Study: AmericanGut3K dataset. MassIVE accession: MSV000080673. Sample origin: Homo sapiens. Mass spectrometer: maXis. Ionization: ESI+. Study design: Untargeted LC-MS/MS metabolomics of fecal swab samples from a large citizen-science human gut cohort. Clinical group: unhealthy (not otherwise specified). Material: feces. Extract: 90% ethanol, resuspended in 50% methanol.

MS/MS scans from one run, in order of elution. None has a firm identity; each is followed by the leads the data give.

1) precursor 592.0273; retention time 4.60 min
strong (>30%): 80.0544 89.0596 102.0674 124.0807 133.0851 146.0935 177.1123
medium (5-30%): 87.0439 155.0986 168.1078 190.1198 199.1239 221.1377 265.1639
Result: Small ions: 89.0596 C4H9O2+, 87.0439 C4H7O2+.

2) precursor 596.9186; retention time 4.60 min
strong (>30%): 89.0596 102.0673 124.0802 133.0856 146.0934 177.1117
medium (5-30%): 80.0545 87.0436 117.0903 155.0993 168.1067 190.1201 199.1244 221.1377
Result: Small ions: 89.0596 C4H9O2+, 87.0436 C4H7O2+.

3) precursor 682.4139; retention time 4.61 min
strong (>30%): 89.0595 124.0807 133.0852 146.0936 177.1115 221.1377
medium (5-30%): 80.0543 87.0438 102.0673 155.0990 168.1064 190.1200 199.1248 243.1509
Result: Small ions: 89.0595 C4H9O2+, 87.0438 C4H7O2+.

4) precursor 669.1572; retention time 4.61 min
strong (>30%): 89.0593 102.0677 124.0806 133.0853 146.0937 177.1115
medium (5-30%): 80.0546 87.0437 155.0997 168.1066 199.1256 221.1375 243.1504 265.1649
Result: Small ions: 89.0593 C4H9O2+, 87.0437 C4H7O2+.

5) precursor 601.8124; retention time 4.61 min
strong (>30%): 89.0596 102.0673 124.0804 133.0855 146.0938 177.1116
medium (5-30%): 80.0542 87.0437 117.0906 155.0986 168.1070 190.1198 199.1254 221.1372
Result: Small ions: 89.0596 C4H9O2+, 87.0437 C4H7O2+.

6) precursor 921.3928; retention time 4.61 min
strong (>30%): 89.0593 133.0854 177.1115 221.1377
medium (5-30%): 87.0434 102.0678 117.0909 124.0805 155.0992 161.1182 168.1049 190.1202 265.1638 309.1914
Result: Small ions: 117.0909 C6H13O2+, 89.0593 C4H9O2+, 87.0434 C4H7O2+.

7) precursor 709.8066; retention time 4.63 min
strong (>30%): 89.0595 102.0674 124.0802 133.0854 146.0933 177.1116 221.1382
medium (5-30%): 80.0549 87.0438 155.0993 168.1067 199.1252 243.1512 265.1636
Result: Small ions: 89.0595 C4H9O2+, 87.0438 C4H7O2+.

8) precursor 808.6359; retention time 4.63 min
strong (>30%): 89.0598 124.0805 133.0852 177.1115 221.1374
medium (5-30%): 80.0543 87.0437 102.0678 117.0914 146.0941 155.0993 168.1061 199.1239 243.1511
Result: Small ions: 117.0914 C6H13O2+, 89.0598 C4H9O2+, 87.0437 C4H7O2+.

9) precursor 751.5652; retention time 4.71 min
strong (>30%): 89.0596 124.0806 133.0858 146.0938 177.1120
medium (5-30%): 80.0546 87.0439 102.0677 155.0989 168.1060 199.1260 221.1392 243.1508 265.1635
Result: Small ions: 133.0858 C6H13O3+, 89.0596 C4H9O2+, 87.0439 C4H7O2+.

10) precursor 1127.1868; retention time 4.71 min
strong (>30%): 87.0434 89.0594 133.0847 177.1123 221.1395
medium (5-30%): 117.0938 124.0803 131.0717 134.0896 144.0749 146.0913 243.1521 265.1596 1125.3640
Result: Small ions: 146.0913 C5H12N3O2+, 89.0594 C4H9O2+, 87.0434 C4H7O2+.

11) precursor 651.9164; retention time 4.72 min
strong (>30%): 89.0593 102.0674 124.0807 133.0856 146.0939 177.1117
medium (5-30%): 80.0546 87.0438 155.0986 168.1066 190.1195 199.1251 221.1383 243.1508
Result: Small ions: 133.0856 C6H13O3+, 89.0593 C4H9O2+, 87.0438 C4H7O2+.

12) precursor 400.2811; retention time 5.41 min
strong (>30%): 133.0599 [C4H9N2O3+]
medium (5-30%): 105.0722 119.0867 127.0528 147.1148 190.0862 [C11H12NO2+] 194.1237 211.2079 268.2318 347.0055 357.1485 358.0880 383.2621 384.2740
Result: Tentative composition C20H38N3O5+.
Chance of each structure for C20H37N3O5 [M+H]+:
CCCCCCCCCCCCCC(=O)NCC(=O)NC(CC(N)=O)C(=O)O (0.48)
something else (0.52)

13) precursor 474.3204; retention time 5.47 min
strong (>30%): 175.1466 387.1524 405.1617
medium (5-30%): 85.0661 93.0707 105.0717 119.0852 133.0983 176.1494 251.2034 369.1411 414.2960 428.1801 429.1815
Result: Tentative composition C28H44NO5+. Much of the strong signal is not assigned to this ion.

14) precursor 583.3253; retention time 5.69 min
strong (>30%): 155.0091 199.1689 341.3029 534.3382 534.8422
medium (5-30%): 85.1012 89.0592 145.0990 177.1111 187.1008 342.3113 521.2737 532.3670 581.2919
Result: Tentative composition C27H52O11P+. This ion alone may not settle the call.

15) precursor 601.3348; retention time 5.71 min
strong (>30%): 341.3044 [C21H41O3+]
medium (5-30%): 342.3077 556.3518 565.3133 [C27H50O10P+] 583.3237 [C27H52O11P+]
weak (<5%): 89.0609 133.0874 155.0120 173.0191 335.0686 343.3236 553.8633 556.8532 584.3302
Result: Probably LPI 18:0, C27H53O12P, as [M+H]+.

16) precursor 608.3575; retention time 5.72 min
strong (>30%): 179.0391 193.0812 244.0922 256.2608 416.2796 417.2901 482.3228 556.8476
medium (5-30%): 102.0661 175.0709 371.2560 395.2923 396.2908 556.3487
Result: No confident match or formula.

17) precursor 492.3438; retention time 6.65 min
strong (>30%): 233.2312 320.3304 [C22H42N+] 375.2515 435.2724 492.3467 [C25H51NO6P+ precursor]
medium (5-30%): 81.0683 121.1038 177.1638 [C13H21+] 293.2457 [C19H33O2+] 321.3335 338.3399 [C22H44NO+] 413.2902 433.2945 474.3319 [C25H49NO5P+]
Result: A weak lead: LPE O-20:2, C25H50NO6P, [M+H]+. This scan alone may not settle the call.

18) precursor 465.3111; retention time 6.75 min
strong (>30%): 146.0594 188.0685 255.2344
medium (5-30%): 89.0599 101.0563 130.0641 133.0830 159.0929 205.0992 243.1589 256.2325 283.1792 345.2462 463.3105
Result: Ion formula C29H41N2O3+; adduct and structure open.

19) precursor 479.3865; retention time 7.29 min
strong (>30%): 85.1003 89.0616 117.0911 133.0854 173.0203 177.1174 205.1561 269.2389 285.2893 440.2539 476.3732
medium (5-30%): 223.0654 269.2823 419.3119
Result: Small ions: 117.0911 C6H13O2+, 85.1003 C6H13+.

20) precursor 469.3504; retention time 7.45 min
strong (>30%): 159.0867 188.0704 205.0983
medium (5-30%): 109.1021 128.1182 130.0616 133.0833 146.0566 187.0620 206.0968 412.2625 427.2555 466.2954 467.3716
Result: Unknown.

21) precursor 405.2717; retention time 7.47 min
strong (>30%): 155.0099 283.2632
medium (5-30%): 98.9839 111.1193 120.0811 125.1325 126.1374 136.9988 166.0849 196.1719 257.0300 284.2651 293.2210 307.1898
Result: Small ions: 125.1325 C9H17+, 120.0811 C8H10N+.

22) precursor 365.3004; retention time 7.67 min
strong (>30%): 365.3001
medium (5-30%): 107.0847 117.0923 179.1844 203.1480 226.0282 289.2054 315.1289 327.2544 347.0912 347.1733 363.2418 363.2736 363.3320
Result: Ion formula C21H42NaO3+; adduct and structure open. This ion alone may not settle the call.

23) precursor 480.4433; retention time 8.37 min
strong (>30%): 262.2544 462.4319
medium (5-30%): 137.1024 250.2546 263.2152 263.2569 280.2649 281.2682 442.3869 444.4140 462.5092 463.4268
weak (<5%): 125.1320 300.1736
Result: Ion formula C30H58NO3+; adduct and structure open. This scan alone may not settle the call.
